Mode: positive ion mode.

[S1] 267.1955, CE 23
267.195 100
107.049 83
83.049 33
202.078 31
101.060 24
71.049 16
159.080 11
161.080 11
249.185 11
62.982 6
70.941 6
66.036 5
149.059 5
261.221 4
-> Best ion formula, uncertain: C16H27O3+. The spectrum may be mixed. Elutes at 139 s.
Peaks:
  267.195 = C16H27O3+ precursor
  249.185 = C16H25O2+ (loss of H2O)
  107.049 = C7H7O+
  101.060 = C5H9O2+
  83.049 = C5H7O+
  71.049 = C4H7O+

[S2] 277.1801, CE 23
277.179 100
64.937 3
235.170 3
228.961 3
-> Best ion formula, uncertain: C17H25O3+. This scan alone may not settle the call. The spectrum may be mixed. Elutes at 142 s.

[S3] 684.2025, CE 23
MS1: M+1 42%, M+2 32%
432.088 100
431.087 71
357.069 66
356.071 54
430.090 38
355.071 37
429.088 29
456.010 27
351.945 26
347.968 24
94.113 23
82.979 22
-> Likely siloxane background ion. This scan alone may not settle the call. Elutes at 139 s.

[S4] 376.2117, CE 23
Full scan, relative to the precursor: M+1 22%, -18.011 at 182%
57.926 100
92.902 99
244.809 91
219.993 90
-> Best ion formula, uncertain: C21H30NO5+. Much of the strong signal is not assigned to this ion. Elutes at 143 s.

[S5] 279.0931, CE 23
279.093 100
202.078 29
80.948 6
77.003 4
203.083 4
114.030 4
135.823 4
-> Formula candidates: C19H16Cl+, score 0.12. The spectrum may be mixed. Elutes at 141 s.

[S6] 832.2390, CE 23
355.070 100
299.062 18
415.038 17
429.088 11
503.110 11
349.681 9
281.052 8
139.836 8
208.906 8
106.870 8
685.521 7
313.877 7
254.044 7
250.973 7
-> Likely siloxane background ion. This scan alone may not settle the call. Elutes at 142 s.

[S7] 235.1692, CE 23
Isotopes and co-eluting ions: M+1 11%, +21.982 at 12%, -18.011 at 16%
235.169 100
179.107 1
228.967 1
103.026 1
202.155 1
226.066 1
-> Best ion formula, uncertain: C15H23O2+. Elutes at 143 s.

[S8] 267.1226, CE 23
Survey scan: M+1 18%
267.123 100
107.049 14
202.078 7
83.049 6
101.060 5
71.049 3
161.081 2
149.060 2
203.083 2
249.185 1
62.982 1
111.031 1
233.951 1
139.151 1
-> Likely formula C14H18O5 ([M+H]+, ion C14H19O5+). Elutes at 140 s.
Possible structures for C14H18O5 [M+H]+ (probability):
  9% COC1CC(O)C2OC(c3ccccc3)OCC2O1
  8% Methyl 4,6-O-benzylidene-3-deoxy-a-glucopyranoside, COC1OC2COC(c3ccccc3)OC2CC1O
  5% CC1OC2COC(c3ccccc3)OC2C(O)C1O
  4% O=C(CCc1ccc(O)cc1)OCC1(CO)COC1 (in silico)
  3% [5-(hydroxymethyl)-2-phenyl-1,3-dioxan-5-yl]methyl acetate, CC(=O)OCC1(CO)COC(c2ccccc2)OC1 (in silico)
  71% not listed
Peaks:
  267.123 = C14H19O5+ precursor
  161.081 = C7H13O4+
  149.060 = C9H9O2+
  107.049 = C7H7O+
  101.060 = C5H9O2+
  83.049 = C5H7O+
  71.049 = C4H7O+

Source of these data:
Organism or sample type: Homo sapiens
Acquired on: Thermo Orbitrap Exploris 240
Run details: time: 48 hours post infection; material: cultured fibroblast cells; strain: HFF-hTERT fibroblasts; treatment: mock infection; sample source: Primary human fibroblast cells (HFF); chromatography: Reversed phase; Phenomenex Kinetex C18 (100 x 2.1mm,2.6um)
Title: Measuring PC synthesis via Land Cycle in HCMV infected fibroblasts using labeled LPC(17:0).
